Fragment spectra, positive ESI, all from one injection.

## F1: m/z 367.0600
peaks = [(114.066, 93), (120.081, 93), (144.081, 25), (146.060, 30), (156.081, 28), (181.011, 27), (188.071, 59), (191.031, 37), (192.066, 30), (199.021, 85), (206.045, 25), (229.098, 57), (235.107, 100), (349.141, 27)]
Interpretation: Fragments with one fitting formula: 156.081 C11H10N+, 144.081 C10H10N+, 120.081 C8H10N+, 114.066 C4H8N3O+. No formula scored well. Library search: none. RT = 42 s

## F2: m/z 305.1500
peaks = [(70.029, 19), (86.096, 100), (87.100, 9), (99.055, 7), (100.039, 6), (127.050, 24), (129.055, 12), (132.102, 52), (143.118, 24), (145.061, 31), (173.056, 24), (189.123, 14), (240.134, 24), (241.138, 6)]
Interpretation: Best ion formula, uncertain: C16H21N2O4+. Another ion of the same compound would help confirm this. (p = 0.60). RT = 43 s.
Peak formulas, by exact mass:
  189.123 = C8H17N2O3+
  173.056 = C6H9N2O4+
  145.061 = C5H9N2O3+
  143.118 = C7H15N2O+
  132.102 = C6H14NO2+
  129.055 = C6H9O3+
  127.050 = C5H7N2O2+
  100.039 = C4H6NO2+
  99.055 = C4H7N2O+
  86.096 = C5H12N+
  70.029 = C3H4NO+

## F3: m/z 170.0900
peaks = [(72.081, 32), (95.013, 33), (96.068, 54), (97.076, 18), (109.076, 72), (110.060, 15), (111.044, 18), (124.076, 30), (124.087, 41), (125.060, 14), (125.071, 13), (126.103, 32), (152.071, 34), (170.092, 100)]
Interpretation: Fragments with one fitting formula: 72.081 C4H10N+. No formula scored well. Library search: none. RT = 45 s

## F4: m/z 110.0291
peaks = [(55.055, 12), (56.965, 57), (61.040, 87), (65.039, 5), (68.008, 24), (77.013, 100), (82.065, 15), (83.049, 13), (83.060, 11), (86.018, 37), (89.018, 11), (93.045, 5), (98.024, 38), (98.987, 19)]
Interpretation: No formula scored well. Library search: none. RT = 44 s

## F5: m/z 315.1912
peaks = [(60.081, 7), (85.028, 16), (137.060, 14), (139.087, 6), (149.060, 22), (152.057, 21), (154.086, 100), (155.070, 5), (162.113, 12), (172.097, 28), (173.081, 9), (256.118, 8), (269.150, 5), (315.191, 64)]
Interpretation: Fragments with one fitting formula: 162.113 C7H16NO3+, 155.070 C8H11O3+, 154.086 C8H12NO2+, 139.087 C7H11N2O+, 85.028 C4H5O2+, 60.081 C3H10N+. Candidate ion formulas, none certain: C15H27N2O5+ 0.44. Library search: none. RT = 44 s

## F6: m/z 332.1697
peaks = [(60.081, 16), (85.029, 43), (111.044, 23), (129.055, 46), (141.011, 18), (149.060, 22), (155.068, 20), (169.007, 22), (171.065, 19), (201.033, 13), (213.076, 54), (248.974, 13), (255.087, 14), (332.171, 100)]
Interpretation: Ion C15H26NO7+, likely [M+H]+ of C15H25NO7; structure open. (p = 0.81). RT = 45 s.
Peak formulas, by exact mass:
  332.171 = C15H26NO7+ (precursor)
  255.087 = C12H15O6+
  213.076 = C10H13O5+
  171.065 = C8H11O4+
  149.060 = C9H9O2+
  129.055 = C6H9O3+
  111.044 = C6H7O2+
  85.029 = C4H5O2+
  60.081 = C3H10N+

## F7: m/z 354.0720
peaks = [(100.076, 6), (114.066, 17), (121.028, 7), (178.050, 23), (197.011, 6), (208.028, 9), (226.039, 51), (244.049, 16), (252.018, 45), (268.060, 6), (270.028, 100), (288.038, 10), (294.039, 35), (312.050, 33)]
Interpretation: Candidate ion formulas, none certain: C17H12N3O6+ 0.60. If right, neutral C17H11N3O6, [M+H]+. If C17H12N3O6+: fragments: 312.050 C16H10NO6+, 268.060 C15H10NO4+, 178.050 C9H8NO3+, 121.028 C7H5O2+. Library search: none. RT = 44 s

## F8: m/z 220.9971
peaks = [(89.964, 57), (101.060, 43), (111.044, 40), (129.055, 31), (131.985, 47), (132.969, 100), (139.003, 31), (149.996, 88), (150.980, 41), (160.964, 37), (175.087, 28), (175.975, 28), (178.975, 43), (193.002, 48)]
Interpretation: Likely inorganic or metal-containing ion. (p = 0.80). RT = 45 s

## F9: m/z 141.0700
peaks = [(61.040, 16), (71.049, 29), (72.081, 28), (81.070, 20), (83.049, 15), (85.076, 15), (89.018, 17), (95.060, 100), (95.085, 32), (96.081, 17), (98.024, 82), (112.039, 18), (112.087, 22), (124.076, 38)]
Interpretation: No formula scored well. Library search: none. RT = 46 s

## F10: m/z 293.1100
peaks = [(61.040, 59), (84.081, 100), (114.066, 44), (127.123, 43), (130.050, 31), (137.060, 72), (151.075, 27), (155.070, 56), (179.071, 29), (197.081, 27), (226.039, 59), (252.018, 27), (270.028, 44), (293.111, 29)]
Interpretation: Best ion formula, uncertain: C12H18N2NaO5+. Another ion of the same compound would help confirm this. (p = 0.65). RT = 43 s.
Peak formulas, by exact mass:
  293.111 = C12H18N2NaO5+ (precursor)
  197.081 = C10H13O4+
  179.071 = C10H11O3+
  155.070 = C8H11O3+
  151.075 = C9H11O2+
  137.060 = C8H9O2+
  130.050 = C5H8NO3+
  127.123 = C7H15N2+
  84.081 = C5H10N+

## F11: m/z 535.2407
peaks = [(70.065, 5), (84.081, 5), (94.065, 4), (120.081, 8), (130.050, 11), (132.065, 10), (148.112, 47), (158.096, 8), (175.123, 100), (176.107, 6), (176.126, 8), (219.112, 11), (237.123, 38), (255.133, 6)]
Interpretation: Fragments with one fitting formula: 158.096 C11H12N+, 148.112 C10H14N+, 132.065 C5H10NO3+, 130.050 C5H8NO3+, 120.081 C8H10N+, 84.081 C5H10N+, 70.065 C4H8N+. No formula scored well. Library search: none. RT = 43 s

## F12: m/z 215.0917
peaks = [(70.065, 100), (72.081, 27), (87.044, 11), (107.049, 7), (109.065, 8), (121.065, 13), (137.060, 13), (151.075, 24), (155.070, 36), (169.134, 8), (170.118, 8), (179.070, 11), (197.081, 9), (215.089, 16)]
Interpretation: Losses from the precursor: 2 H2O to 179.070, C2H4O2 to 155.070, CH2O2 + H2O to 151.075. Fragments with one fitting formula: 155.070 C8H11O3+, 121.065 C8H9O+, 109.065 C7H9O+, 107.049 C7H7O+, 87.044 C4H7O2+, 72.081 C4H10N+, 70.065 C4H8N+. No formula scored well. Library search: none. RT = 43 s

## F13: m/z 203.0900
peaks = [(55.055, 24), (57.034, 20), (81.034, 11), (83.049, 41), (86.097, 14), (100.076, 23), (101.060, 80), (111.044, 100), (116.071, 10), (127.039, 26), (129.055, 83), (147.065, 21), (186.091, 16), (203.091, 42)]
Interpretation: Fragments with one fitting formula: 129.055 C6H9O3+, 127.039 C6H7O3+, 111.044 C6H7O2+, 101.060 C5H9O2+, 100.076 C5H10NO+, 83.049 C5H7O+, 81.034 C5H5O+, 57.034 C3H5O+, 55.055 C4H7+. No formula scored well. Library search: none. RT = 46 s

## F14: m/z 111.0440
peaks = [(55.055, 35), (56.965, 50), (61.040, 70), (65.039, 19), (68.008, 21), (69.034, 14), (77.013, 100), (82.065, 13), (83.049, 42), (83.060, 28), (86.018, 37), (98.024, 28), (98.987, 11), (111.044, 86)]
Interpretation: Ion C6H7O2+, likely [M+H]+ of C6H6O2; structure open. RT = 44 s

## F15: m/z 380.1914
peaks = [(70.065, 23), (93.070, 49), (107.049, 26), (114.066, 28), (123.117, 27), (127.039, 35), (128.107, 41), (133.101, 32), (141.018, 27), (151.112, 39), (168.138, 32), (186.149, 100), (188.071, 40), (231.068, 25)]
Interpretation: Best ion formula, uncertain: C16H30NO9+. (p = 0.70). RT = 48 s.
Peak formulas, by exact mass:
  188.071 = C11H10NO2+
  186.149 = C10H20NO2+
  168.138 = C10H18NO+
  151.112 = C10H15O+
  141.018 = C6H5O4+
  133.101 = C10H13+
  127.039 = C6H7O3+
  123.117 = C9H15+
  107.049 = C7H7O+
  93.070 = C7H9+

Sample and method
Sample origin: Homo sapiens
Acquired on: Q Exactive
Study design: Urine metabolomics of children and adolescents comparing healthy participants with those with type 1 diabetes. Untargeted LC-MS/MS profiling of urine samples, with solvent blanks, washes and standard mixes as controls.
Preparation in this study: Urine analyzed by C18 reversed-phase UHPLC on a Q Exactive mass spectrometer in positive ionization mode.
Clinical group: healthy
Method: C18 RP-UHPLC positive mode, Q Exactive
Material: urine
Data set: SEED Grants - - Urine
MassIVE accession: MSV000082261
